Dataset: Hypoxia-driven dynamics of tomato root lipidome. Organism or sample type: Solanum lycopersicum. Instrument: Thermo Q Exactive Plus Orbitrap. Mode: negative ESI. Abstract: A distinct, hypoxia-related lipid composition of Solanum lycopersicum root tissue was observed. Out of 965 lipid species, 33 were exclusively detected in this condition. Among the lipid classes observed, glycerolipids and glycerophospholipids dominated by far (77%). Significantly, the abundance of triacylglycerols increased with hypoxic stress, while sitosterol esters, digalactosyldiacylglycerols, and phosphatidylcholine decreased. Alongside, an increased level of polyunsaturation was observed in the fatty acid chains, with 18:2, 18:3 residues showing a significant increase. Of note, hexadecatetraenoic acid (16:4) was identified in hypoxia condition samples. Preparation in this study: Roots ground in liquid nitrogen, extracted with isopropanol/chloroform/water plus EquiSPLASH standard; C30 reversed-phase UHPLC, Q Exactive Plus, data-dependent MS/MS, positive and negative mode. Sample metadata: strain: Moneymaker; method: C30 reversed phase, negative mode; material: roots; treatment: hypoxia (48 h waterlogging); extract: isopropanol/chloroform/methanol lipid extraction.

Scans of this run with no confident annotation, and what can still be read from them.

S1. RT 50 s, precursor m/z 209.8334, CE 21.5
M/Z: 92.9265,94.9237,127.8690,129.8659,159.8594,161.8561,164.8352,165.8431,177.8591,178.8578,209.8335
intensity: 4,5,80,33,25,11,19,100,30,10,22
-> Reads as inorganic or metal-containing ion.

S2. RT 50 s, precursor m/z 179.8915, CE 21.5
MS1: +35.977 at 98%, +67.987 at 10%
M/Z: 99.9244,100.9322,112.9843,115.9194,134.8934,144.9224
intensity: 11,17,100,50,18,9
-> Reads as inorganic or metal-containing ion.

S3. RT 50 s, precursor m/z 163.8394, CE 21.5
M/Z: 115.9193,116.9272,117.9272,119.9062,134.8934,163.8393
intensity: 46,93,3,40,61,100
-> Reads as inorganic or metal-containing ion. The spectrum may be mixed.

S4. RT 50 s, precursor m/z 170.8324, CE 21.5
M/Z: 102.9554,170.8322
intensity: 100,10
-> Reads as inorganic or metal-containing ion.

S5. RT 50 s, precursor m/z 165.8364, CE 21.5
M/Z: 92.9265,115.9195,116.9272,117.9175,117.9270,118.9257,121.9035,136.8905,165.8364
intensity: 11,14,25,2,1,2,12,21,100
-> Reads as inorganic or metal-containing ion.

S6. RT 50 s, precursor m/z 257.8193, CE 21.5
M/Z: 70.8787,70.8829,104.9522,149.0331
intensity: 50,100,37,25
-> Reads as inorganic or metal-containing ion.

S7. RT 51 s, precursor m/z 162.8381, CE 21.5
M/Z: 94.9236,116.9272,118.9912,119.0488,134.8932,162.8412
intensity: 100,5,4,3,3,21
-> Reads as inorganic or metal-containing ion.

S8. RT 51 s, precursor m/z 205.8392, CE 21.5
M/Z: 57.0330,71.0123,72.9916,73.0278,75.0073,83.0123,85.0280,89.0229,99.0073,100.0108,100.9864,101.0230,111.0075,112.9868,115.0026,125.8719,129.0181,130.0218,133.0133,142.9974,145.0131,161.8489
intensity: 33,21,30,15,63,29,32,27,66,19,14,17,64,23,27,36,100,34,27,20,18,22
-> Reads as inorganic or metal-containing ion. A better scan would help confirm this.
